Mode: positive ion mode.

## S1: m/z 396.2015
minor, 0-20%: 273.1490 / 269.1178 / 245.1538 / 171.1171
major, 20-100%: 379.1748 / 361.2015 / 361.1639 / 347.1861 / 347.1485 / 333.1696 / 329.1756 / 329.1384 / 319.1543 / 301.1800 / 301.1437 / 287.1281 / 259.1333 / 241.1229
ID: Ion C20H30NO7+, likely [M+NH4]+ of C20H26O7; structure open. Elutes at 8.5 min.
Peak formulas, by exact mass: 171.1171 C13H15+; 245.1538 C16H21O2+; 259.1333 C16H19O3+; 269.1178 C17H17O3+; 273.1490 C17H21O3+; 287.1281 C17H19O4+; 301.1437 C18H21O4+ (loss of C2H9NO3); 301.1800 C19H25O3+ (loss of CH5NO4); 319.1543 C18H23O5+ (loss of C2H7NO2); 329.1384 C19H21O5+ (loss of CH9NO2); 333.1696 C19H25O5+ (loss of CH5NO2); 347.1485 C19H23O6+ (loss of CH7NO); 361.1639 C20H25O6+ (loss of H2O + NH3); 379.1748 C20H27O7+ (loss of NH3)

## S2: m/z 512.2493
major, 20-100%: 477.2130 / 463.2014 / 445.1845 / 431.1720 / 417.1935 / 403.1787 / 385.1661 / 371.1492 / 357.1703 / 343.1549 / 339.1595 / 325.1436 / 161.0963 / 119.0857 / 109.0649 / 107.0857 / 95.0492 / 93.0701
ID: Ion C25H38NO10+, likely [M+NH4]+ of C25H34O10; structure open. Elutes at 8.5 min.
Peak formulas, by exact mass: 93.0701 C7H9+; 95.0492 C6H7O+; 107.0857 C8H11+; 109.0649 C7H9O+; 119.0857 C9H11+; 161.0963 C11H13O+; 477.2130 C25H33O9+ (loss of H2O + NH3)

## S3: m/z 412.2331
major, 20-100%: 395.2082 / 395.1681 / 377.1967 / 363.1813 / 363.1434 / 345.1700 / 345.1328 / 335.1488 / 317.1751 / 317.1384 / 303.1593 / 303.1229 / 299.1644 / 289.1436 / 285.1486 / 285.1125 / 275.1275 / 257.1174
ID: Ion C21H34NO7+, likely [M+NH4]+ of C21H30O7; structure open. Elutes at 8.6 min.
Peak formulas, by exact mass: 285.1486 C18H21O3+; 299.1644 C19H23O3+; 303.1593 C18H23O4+; 317.1384 C18H21O5+ (loss of C3H13NO2); 317.1751 C19H25O4+ (loss of C2H9NO3); 335.1488 C18H23O6+ (loss of C3H11NO); 345.1700 C20H25O5+ (loss of CH9NO2); 363.1813 C20H27O6+ (loss of CH7NO); 377.1967 C21H29O6+ (loss of H2O + NH3)

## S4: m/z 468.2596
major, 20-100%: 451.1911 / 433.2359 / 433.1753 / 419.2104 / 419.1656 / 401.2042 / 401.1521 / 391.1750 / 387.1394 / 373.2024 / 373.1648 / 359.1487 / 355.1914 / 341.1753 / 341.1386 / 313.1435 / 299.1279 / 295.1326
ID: Composition C24H38NO8+; not identified further. Elutes at 8.6 min.

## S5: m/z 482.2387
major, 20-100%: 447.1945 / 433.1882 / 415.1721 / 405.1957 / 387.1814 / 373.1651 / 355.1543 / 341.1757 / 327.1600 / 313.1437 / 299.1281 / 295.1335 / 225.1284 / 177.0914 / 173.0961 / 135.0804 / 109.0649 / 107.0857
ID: Ion C24H36NO9+, likely [M+NH4]+ of C24H32O9; structure open. A better scan would help confirm this. Elutes at 8.6 min.
Peak formulas, by exact mass: 107.0857 C8H11+; 109.0649 C7H9O+; 135.0804 C9H11O+; 173.0961 C12H13O+; 177.0914 C11H13O2+; 225.1284 C16H17O+; 341.1757 C21H25O4+; 355.1543 C21H23O5+; 373.1651 C21H25O6+; 387.1814 C22H27O6+ (loss of C2H9NO3)

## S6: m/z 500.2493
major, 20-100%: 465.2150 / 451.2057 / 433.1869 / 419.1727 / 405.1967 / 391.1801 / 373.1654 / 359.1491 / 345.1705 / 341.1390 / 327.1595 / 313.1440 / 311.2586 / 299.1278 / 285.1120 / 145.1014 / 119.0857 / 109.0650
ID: Ion C24H38NO10+, likely [M+NH4]+ of C24H34O10; structure open. A better scan would help confirm this. Elutes at 8.6 min.
Peak formulas, by exact mass: 109.0650 C7H9O+; 119.0857 C9H11+; 145.1014 C11H13+; 311.2586 C19H35O3+; 373.1654 C21H25O6+; 433.1869 C23H29O8+ (loss of CH9NO2)

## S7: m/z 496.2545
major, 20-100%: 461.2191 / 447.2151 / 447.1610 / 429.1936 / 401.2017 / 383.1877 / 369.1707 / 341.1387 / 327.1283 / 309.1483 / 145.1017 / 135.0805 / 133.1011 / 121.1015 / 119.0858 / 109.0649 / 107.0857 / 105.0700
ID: Ion C25H38NO9+, likely [M+NH4]+ of C25H34O9; structure open. Elutes at 8.6 min.
Peak formulas, by exact mass: 105.0700 C8H9+; 107.0857 C8H11+; 109.0649 C7H9O+; 119.0858 C9H11+; 121.1015 C9H13+; 133.1011 C10H13+; 135.0805 C9H11O+; 145.1017 C11H13+; 369.1707 C22H25O5+

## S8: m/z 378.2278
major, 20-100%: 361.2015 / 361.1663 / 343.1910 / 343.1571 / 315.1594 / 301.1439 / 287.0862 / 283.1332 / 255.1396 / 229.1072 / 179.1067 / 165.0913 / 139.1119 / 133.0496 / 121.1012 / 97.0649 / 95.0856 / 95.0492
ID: Ion C21H32NO5+, likely [M+NH4]+ of C21H28O5; structure open. Elutes at 8.7 min.
Peak formulas, by exact mass: 95.0492 C6H7O+; 95.0856 C7H11+; 97.0649 C6H9O+; 121.1012 C9H13+; 133.0496 C5H9O4+; 139.1119 C9H15O+; 165.0913 C10H13O2+; 179.1067 C11H15O2+; 229.1072 C11H17O5+; 283.1332 C18H19O3+ (loss of C3H13NO2); 301.1439 C18H21O4+ (loss of C3H11NO); 315.1594 C19H23O4+ (loss of C2H9NO); 343.1910 C21H27O4+ (loss of H2O + NH3); 361.2015 C21H29O5+ (loss of NH3)

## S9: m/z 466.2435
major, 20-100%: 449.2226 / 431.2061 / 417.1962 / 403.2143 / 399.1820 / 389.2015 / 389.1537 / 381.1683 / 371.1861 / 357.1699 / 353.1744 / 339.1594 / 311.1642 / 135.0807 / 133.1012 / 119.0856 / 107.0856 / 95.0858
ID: Ion C24H36NO8+, likely [M+NH4]+ of C24H32O8; structure open. Elutes at 8.7 min.
Peak formulas, by exact mass: 95.0858 C7H11+; 107.0856 C8H11+; 119.0856 C9H11+; 133.1012 C10H13+; 135.0807 C9H11O+; 339.1594 C21H23O4+; 353.1744 C22H25O4+; 357.1699 C21H25O5+; 371.1861 C22H27O5+ (loss of C2H9NO3); 431.2061 C24H31O7+ (loss of H2O + NH3)

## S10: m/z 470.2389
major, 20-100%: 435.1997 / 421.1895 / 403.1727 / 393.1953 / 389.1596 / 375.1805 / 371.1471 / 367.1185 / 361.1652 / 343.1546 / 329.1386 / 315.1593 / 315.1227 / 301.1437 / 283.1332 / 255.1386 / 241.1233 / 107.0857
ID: Ion C23H36NO9+, likely [M+NH4]+ of C23H32O9; structure open. Elutes at 8.7 min.

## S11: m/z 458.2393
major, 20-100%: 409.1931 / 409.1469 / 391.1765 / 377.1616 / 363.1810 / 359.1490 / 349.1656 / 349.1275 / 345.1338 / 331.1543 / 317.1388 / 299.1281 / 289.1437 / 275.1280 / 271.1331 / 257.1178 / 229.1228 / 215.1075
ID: Reads as calcium adduct ion (CaC17H39N4O6Na+). Elutes at 8.8 min.

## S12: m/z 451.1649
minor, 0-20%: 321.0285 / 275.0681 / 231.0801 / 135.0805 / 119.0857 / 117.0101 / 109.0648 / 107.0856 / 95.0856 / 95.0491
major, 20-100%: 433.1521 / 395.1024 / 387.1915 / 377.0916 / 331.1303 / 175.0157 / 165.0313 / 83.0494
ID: Best ion formula, uncertain: C19H33O8P2+. Elutes at 8.8 min.
Peak formulas, by exact mass: 83.0494 C5H7O+; 95.0491 C6H7O+; 95.0856 C7H11+; 107.0856 C8H11+; 109.0648 C7H9O+; 119.0857 C9H11+; 135.0805 C9H11O+; 165.0313 C5H10O4P+; 175.0157 C6H8O4P+; 231.0801 C17H11O+; 321.0285 C11H15O7P2+; 377.0916 C15H23O7P2+ (loss of C4H10O); 395.1024 C15H25O8P2+ (loss of C4H8)

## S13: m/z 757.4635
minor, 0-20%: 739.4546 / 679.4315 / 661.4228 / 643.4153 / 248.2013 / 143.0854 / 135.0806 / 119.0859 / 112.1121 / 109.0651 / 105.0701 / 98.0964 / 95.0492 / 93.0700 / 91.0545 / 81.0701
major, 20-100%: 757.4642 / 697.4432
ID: Ion C42H65N2O10+, likely [M+H]+ of C42H64N2O10; structure open. Elutes at 8.9 min.
Peak formulas, by exact mass: 81.0701 C6H9+; 91.0545 C7H7+; 93.0700 C7H9+; 95.0492 C6H7O+; 98.0964 C6H12N+; 105.0701 C8H9+; 109.0651 C7H9O+; 112.1121 C7H14N+; 119.0859 C9H11+; 135.0806 C9H11O+; 143.0854 C11H11+; 248.2013 C16H26NO+; 643.4153 C33H59N2O10+; 661.4228 C40H57N2O6+ (loss of C2H8O4); 679.4315 C40H59N2O7+ (loss of C2H6O3); 697.4432 C40H61N2O8+ (loss of C2H4O2); 739.4546 C42H63N2O9+ (loss of H2O); 757.4642 C42H65N2O10+ precursor

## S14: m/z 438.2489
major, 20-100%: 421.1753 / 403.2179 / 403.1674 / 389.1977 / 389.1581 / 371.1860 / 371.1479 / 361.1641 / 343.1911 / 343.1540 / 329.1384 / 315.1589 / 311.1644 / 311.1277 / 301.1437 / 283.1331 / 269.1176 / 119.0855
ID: Ion C23H36NO7+, likely [M+NH4]+ of C23H32O7; structure open. Elutes at 8.9 min.
Peak formulas, by exact mass: 119.0855 C9H11+; 311.1644 C20H23O3+; 343.1540 C20H23O5+ (loss of C3H13NO2); 343.1911 C21H27O4+ (loss of C2H9NO3); 361.1641 C20H25O6+ (loss of C3H11NO); 371.1860 C22H27O5+ (loss of CH9NO2)

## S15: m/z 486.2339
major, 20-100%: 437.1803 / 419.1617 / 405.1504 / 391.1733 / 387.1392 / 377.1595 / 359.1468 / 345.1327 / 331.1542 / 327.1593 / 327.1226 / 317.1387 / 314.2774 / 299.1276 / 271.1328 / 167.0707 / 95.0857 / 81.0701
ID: Ion C23H36NO10+, likely [M+NH4]+ of C23H32O10; structure open. Elutes at 8.9 min.

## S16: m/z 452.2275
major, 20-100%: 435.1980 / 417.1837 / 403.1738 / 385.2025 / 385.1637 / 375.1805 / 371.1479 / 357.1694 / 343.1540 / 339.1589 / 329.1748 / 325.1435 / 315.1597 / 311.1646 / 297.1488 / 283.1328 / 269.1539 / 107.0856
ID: Ion C23H34NO8+, likely [M+NH4]+ of C23H30O8; structure open. Elutes at 8.9 min.
Peak formulas, by exact mass: 107.0856 C8H11+; 269.1539 C18H21O2+; 311.1646 C20H23O3+; 315.1597 C19H23O4+; 325.1435 C20H21O4+; 329.1748 C20H25O4+; 339.1589 C21H23O4+; 343.1540 C20H23O5+; 357.1694 C21H25O5+ (loss of C2H9NO3); 375.1805 C21H27O6+ (loss of C2H7NO2)

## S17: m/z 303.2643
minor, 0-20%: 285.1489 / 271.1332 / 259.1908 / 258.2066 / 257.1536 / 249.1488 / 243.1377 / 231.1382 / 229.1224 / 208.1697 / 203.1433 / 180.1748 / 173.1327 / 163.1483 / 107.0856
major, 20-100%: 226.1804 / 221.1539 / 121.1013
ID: Best ion formula, uncertain: C16H35N2O3+. Elutes at 9.0 min.
Peak formulas, by exact mass: 107.0856 C8H11+; 121.1013 C9H13+; 163.1483 C12H19+; 208.1697 C13H22NO+ (loss of C3H13NO2); 226.1804 C13H24NO2+ (loss of C3H11NO); 258.2066 C14H28NO3+ (loss of C2H7N)

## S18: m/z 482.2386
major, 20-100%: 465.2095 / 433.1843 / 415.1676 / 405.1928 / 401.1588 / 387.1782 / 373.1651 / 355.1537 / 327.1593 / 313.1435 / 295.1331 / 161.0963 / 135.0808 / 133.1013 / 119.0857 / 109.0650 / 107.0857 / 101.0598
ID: Composition C24H36NO9+; not identified further. Elutes at 9.0 min.
Peak formulas, by exact mass: 101.0598 C5H9O2+; 107.0857 C8H11+; 109.0650 C7H9O+; 119.0857 C9H11+; 133.1013 C10H13+; 135.0808 C9H11O+; 161.0963 C11H13O+; 355.1537 C21H23O5+; 373.1651 C21H25O6+; 401.1588 C22H25O7+ (loss of C2H11NO2)

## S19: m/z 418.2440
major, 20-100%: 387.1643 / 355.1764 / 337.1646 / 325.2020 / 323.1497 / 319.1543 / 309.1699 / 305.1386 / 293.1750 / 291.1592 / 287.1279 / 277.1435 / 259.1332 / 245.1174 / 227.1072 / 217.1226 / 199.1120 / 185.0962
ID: Ion C20H36NO8+, likely [M+NH4]+ of C20H32O8; structure open. Elutes at 9.1 min.
Peak formulas, by exact mass: 185.0962 C13H13O+; 199.1120 C14H15O+; 217.1226 C14H17O2+; 227.1072 C15H15O2+; 287.1279 C17H19O4+; 291.1592 C17H23O4+; 293.1750 C17H25O4+; 305.1386 C17H21O5+; 309.1699 C17H25O5+; 319.1543 C18H23O5+ (loss of C2H13NO3); 323.1497 C17H23O6+ (loss of C3H13NO2); 325.2020 C18H29O5+ (loss of C2H7NO3); 337.1646 C18H25O6+ (loss of C2H11NO2); 355.1764 C18H27O7+ (loss of C2H9NO)

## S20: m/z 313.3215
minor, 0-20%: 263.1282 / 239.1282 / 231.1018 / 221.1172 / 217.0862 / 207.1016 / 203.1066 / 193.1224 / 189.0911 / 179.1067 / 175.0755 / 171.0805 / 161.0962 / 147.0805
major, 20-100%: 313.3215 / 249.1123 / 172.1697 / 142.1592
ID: Ion C19H41N2O+, likely [M+H]+ of C19H40N2O; structure open. Elutes at 9.1 min.

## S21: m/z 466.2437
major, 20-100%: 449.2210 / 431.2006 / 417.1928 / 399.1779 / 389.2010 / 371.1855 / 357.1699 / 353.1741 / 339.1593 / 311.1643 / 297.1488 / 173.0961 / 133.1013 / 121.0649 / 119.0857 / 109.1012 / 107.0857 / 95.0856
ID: Ion C24H36NO8+, likely [M+NH4]+ of C24H32O8; structure open. Elutes at 9.2 min.
Peak formulas, by exact mass: 95.0856 C7H11+; 107.0857 C8H11+; 109.1012 C8H13+; 119.0857 C9H11+; 121.0649 C8H9O+; 133.1013 C10H13+; 173.0961 C12H13O+; 339.1593 C21H23O4+; 353.1741 C22H25O4+; 357.1699 C21H25O5+; 371.1855 C22H27O5+ (loss of C2H9NO3)

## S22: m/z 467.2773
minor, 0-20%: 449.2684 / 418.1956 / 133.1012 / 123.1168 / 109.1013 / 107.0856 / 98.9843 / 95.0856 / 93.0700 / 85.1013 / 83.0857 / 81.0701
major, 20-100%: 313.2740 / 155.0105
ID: Best ion formula, uncertain: C22H44O8P+. Likely class: Glycerophospholipids. Elutes at 9.2 min.
Peak formulas, by exact mass: 81.0701 C6H9+; 83.0857 C6H11+; 85.1013 C6H13+; 93.0700 C7H9+; 95.0856 C7H11+; 98.9843 H4O4P+; 107.0856 C8H11+; 109.1013 C8H13+; 123.1168 C9H15+; 133.1012 C10H13+; 155.0105 C3H8O5P+; 313.2740 C19H37O3+

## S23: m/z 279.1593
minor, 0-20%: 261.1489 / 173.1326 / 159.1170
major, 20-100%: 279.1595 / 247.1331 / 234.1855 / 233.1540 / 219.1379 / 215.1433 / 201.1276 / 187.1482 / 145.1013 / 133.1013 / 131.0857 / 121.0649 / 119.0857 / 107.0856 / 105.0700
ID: Ion C16H23O4+, likely [M+H]+ of C16H22O4; structure open. Elutes at 9.2 min.
Peak formulas, by exact mass: 105.0700 C8H9+; 107.0856 C8H11+; 119.0857 C9H11+; 121.0649 C8H9O+; 131.0857 C10H11+; 133.1013 C10H13+; 145.1013 C11H13+; 159.1170 C12H15+; 173.1326 C13H17+; 187.1482 C14H19+ (loss of C2H4O4); 201.1276 C14H17O+ (loss of C2H6O3); 215.1433 C15H19O+ (loss of CH2O2 + H2O); 219.1379 C14H19O2+ (loss of C2H4O2); 233.1540 C15H21O2+ (loss of CH2O2); 247.1331 C15H19O3+ (loss of CH4O); 261.1489 C16H21O3+ (loss of H2O); 279.1595 C16H23O4+ precursor

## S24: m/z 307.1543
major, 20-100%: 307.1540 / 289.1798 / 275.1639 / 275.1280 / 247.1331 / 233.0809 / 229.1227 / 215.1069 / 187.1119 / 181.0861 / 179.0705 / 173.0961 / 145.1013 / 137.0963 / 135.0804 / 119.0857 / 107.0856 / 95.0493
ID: Ion C17H23O5+, likely [M+H]+ of C17H22O5; structure open. Elutes at 9.3 min.
Peak formulas, by exact mass: 95.0493 C6H7O+; 107.0856 C8H11+; 119.0857 C9H11+; 135.0804 C9H11O+; 137.0963 C9H13O+; 145.1013 C11H13+; 173.0961 C12H13O+; 179.0705 C10H11O3+; 181.0861 C10H13O3+; 187.1119 C13H15O+; 215.1069 C14H15O2+ (loss of C3H8O3); 229.1227 C15H17O2+ (loss of C2H6O3); 233.0809 C13H13O4+ (loss of C4H10O); 247.1331 C15H19O3+ (loss of C2H4O2); 275.1280 C16H19O4+ (loss of CH4O); 307.1540 C17H23O5+ precursor

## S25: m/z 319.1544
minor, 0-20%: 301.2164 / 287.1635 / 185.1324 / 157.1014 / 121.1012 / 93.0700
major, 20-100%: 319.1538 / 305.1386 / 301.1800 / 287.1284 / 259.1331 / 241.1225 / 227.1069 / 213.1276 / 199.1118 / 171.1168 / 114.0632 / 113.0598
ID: Best ion formula, uncertain: C18H23O5+. Elutes at 9.3 min.
Peak formulas, by exact mass: 93.0700 C7H9+; 113.0598 C6H9O2+; 121.1012 C9H13+; 157.1014 C12H13+; 171.1168 C13H15+; 185.1324 C14H17+; 199.1118 C14H15O+; 213.1276 C15H17O+; 227.1069 C15H15O2+ (loss of C3H8O3); 241.1225 C16H17O2+ (loss of C2H6O3); 259.1331 C16H19O3+ (loss of C2H4O2); 287.1284 C17H19O4+ (loss of CH4O); 305.1386 C17H21O5+ (loss of CH2); 319.1538 C18H23O5+ precursor

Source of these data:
Source given for the study: Ocean Environmental Samples
MS platform: Q Exactive
Study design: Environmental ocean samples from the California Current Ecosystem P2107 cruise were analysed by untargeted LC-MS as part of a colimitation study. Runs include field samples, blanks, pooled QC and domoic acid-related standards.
Method: Q Exactive
Dataset: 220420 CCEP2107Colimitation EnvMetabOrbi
